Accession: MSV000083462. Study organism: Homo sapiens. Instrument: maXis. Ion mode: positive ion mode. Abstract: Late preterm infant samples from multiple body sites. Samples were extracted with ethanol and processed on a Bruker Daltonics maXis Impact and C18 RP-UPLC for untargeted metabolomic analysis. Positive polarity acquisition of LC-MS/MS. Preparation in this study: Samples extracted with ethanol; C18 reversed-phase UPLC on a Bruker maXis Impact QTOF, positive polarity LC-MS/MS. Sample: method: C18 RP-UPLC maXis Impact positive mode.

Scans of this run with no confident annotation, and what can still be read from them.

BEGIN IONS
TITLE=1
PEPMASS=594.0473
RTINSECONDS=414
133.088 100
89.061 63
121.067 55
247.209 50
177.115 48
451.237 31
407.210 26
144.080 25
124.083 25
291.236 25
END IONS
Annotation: Small ions: 89.061 C4H9O2+. Possible markers: 89.061 (polyethylene glycol unit).

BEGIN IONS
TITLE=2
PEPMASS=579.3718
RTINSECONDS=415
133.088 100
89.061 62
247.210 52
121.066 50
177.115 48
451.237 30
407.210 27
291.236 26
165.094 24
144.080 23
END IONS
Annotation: Small ions: 89.061 C4H9O2+. Possible markers: 89.061 (polyethylene glycol unit).

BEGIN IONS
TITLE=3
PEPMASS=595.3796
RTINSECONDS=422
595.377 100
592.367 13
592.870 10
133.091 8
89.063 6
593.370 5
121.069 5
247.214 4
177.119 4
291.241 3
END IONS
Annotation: Tentative composition C31H56NaO9+. A better scan would help confirm this.

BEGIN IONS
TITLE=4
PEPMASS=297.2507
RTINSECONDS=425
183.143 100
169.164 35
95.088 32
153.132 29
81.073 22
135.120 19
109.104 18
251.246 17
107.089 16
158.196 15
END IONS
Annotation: Mass differences fit CH2O2 to 251.246.

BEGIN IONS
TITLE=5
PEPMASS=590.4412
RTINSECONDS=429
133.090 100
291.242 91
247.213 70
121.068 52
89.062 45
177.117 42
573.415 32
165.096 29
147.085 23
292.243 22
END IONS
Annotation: Mass differences fit NH3 to 573.415.

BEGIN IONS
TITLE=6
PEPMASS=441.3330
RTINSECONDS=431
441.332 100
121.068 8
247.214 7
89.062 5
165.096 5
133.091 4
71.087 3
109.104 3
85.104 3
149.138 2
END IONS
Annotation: Tentative composition C24H45N2O5+. A better scan would help confirm this.

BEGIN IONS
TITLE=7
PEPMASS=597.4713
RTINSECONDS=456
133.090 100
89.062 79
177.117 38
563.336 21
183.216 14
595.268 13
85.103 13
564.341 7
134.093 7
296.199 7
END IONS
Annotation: No annotation.

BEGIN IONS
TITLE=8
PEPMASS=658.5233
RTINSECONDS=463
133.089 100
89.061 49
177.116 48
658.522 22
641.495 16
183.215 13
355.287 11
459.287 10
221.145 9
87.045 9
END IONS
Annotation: Tentative composition C37H72NO8+. The call may need more than this one scan.
Peak assignments: 87.045 C4H7O2+ | 355.287 C21H39O4+ | 641.495 C37H69O8+ (NH3 lost) | 658.522 C37H72NO8+ (precursor)

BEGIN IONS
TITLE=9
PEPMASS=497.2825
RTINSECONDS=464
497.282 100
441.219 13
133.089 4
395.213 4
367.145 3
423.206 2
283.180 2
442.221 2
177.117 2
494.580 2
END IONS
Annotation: Mass differences fit C4H8 to 441.219.

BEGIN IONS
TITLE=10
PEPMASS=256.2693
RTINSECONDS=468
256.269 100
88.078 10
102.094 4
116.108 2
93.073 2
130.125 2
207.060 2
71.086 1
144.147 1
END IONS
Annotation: Unassigned.

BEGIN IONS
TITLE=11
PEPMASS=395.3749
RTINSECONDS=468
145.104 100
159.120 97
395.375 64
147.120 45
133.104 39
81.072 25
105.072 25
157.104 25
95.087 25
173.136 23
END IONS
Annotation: Small ions: 95.087 C7H11+, 81.072 C6H9+.

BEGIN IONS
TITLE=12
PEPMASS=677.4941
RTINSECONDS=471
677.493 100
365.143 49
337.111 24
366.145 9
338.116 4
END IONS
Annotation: Tentative composition C38H70NaO8+. Another ion of the same compound would help confirm this.

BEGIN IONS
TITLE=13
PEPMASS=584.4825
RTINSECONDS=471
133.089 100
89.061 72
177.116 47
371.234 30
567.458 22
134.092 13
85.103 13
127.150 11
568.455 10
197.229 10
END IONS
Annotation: Mass differences fit NH3 to 567.458. Small ions: 89.061 C4H9O2+, 85.103 C6H13+. Possible markers: 89.061 (polyethylene glycol unit).

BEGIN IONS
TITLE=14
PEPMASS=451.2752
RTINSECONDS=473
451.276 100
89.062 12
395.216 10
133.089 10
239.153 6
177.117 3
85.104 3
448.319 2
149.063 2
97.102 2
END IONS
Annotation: Mass differences fit C4H8 to 395.216. Small ions: 97.102 C7H13+.

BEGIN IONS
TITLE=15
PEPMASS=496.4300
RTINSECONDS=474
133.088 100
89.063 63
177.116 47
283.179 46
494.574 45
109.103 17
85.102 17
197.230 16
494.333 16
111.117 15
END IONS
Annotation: Small ions: 111.117 C8H15+, 85.102 C6H13+.

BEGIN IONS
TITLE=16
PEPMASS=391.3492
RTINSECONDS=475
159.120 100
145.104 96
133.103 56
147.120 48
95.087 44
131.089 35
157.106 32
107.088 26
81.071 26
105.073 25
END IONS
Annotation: Small ions: 107.088 C8H11+, 95.087 C7H11+, 81.071 C6H9+.

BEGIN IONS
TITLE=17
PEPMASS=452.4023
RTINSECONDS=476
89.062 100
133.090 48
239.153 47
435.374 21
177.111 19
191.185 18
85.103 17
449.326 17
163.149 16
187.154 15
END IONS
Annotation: Mass differences fit NH3 to 435.374. Small ions: 163.149 C12H19+, 85.103 C6H13+.

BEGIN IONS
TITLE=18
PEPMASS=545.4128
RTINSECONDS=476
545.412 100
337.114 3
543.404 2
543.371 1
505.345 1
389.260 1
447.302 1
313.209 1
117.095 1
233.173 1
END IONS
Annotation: Tentative composition C32H58NaO5+. Another ion of the same compound would help confirm this.

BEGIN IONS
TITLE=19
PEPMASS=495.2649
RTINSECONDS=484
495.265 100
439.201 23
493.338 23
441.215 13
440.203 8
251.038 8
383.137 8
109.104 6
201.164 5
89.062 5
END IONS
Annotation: The ion is C30H40O4P+. A better scan would help confirm this.

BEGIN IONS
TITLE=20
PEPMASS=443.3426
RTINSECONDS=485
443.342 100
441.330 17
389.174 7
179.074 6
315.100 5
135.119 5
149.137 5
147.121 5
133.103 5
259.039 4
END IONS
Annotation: Unknown.

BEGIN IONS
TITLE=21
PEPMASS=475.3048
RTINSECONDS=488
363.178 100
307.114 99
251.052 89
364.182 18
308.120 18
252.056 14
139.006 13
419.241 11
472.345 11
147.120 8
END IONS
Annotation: Mass differences fit C4H8 to 419.241.

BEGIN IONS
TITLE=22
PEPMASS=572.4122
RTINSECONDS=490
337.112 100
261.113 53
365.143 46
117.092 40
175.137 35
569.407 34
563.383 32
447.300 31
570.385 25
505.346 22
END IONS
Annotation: Tentative composition C31H58NO8+. The call may need more than this one scan.

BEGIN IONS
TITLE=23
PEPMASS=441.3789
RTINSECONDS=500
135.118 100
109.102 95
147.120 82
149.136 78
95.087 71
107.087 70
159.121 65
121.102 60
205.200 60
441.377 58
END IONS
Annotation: Likely formula C30H48O2 ([M+H]+, ion C30H49O2+). Likely class: Prenol lipids.
Peak assignments: 95.087 C7H11+ | 107.087 C8H11+ | 109.102 C8H13+ | 121.102 C9H13+ | 135.118 C10H15+ | 441.377 C30H49O2+ (precursor)
Possible structures for C30H48O2 [M+H]+ (probability): 0.08 allobetulone, CC1(C)CCC23CCC4(C)C(CCC5C6(C)CCC(=O)C(C)(C)C6CCC54C)C2C1OC3 | 0.06 Canophyllal, CC1C(=O)CCC2C1(C)CCC1C2(C)CCC2(C)C3CC(C)(C)CCC3(C=O)CCC12C | 0.86 none of these

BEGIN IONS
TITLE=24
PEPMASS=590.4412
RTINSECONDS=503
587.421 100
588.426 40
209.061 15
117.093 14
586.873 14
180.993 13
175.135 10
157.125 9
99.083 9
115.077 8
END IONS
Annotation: Formula candidates: C35H60NO6+ (score 0.35, explains 72%). Small ions: 115.077 C6H11O2+.

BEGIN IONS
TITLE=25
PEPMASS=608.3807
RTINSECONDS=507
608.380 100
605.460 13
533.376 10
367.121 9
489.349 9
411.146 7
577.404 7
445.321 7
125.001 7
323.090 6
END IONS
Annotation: Unassigned.

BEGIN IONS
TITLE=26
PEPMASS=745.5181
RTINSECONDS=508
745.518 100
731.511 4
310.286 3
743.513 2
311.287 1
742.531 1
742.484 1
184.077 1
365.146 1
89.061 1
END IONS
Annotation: Small ions: 89.061 C4H9O2+. Possible markers: 89.061 (polyethylene glycol unit).

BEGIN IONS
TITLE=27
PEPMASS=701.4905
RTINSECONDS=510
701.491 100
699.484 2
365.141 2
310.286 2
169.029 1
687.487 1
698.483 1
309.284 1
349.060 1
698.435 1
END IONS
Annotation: Tentative composition C36H70NaO11+. A better scan would help confirm this.

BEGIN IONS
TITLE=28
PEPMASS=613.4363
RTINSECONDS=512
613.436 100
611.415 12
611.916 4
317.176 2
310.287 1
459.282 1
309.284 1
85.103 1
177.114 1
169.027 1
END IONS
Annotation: Tentative composition C32H62NaO9+. Another ion of the same compound would help confirm this.

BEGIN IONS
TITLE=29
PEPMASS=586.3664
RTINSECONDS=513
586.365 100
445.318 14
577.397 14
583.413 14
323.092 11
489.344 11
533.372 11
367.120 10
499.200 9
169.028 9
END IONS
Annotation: No confident match or formula.

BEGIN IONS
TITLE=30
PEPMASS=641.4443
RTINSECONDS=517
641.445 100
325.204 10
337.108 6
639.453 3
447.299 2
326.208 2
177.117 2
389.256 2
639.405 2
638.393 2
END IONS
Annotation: No confident match or formula.

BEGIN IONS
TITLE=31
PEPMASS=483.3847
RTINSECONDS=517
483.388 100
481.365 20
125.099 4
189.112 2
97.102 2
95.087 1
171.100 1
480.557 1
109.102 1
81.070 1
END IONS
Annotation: Formula candidates: C32H51O3+ (score 0.44, explains 64%). Small ions: 109.102 C8H13+, 97.102 C7H13+, 95.087 C7H11+.

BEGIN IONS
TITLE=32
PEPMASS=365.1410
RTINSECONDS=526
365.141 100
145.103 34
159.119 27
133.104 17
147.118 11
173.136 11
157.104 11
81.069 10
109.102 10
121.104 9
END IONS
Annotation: Tentative composition C22H21O5+.
Peak assignments: 81.069 C6H9+ | 109.102 C8H13+ | 145.103 C11H13+ | 147.118 C11H15+ | 159.119 C12H15+ | 365.141 C22H21O5+ (precursor)

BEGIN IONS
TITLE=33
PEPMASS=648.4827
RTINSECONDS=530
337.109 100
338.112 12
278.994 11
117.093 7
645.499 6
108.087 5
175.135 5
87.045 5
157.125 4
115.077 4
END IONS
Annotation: Small ions: 117.093 C6H13O2+, 87.045 C4H7O2+.

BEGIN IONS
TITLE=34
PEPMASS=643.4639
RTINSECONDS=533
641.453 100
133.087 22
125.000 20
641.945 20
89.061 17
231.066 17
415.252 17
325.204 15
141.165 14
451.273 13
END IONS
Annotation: Tentative composition C32H67O12+.
